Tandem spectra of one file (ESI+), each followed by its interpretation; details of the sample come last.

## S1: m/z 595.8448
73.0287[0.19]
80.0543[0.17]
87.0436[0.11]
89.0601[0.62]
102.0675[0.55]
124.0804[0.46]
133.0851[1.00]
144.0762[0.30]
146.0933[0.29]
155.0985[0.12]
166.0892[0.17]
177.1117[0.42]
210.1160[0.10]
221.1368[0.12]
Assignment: Small ions: 89.0601 C4H9O2+, 87.0436 C4H7O2+, 73.0287 C3H5O2+. Commonly read as 89.0601 (polyethylene glycol unit), though other structures fit. Formula: undetermined. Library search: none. Retention time: 5.0 min.

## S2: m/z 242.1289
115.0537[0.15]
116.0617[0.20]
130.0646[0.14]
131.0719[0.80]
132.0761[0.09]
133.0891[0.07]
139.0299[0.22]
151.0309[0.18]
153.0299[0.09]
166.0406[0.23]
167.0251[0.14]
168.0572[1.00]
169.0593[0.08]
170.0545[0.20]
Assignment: [M+H]+ of C13H20ClNO; best candidate, uncertain: threo-Dihydrobupropion, CC(NC(C)(C)C)C(O)c1cccc(Cl)c1. Retention time: 3.5 min.

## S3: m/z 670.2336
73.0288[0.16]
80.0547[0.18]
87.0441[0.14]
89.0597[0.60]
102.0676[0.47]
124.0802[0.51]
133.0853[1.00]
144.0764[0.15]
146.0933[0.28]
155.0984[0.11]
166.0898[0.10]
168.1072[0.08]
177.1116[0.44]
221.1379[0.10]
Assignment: Small ions: 89.0597 C4H9O2+, 87.0441 C4H7O2+, 73.0288 C3H5O2+. Commonly read as 89.0597 (polyethylene glycol unit), though other structures fit. Formula: undetermined. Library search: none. Retention time: 4.9 min.

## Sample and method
Organism: Homo sapiens
MS platform: impact
Material: intestinal biopsy
Clinical group: inflammatory bowel disease
MassIVE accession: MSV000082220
